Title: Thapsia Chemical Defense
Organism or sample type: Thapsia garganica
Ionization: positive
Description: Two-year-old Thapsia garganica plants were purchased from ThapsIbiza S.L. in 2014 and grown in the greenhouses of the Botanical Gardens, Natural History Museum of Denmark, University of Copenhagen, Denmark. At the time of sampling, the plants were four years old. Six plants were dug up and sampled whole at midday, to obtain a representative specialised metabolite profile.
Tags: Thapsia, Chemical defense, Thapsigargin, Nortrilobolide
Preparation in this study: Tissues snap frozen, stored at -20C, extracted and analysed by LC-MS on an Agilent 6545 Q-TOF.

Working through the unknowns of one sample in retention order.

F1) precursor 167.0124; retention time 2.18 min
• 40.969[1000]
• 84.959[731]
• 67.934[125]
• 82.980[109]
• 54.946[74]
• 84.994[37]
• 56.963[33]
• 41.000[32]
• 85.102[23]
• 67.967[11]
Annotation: Reads as inorganic or metal-containing ion.

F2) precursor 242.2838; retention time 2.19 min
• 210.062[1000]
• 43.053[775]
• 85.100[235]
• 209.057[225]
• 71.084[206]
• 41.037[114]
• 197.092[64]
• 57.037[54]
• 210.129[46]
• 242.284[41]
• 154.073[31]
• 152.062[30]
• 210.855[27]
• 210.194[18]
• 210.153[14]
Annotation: Ion formula C16H36N+; adduct and structure open. Class: Organonitrogen compounds.

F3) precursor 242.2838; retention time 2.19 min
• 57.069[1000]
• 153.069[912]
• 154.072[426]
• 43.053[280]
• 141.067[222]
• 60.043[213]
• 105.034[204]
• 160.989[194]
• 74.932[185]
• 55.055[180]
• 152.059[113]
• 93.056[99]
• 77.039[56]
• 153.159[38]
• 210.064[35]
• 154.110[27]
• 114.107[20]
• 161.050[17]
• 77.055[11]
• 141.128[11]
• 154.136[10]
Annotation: Ion formula C16H36N+; adduct and structure open. Much of the strong signal is not assigned to this ion.
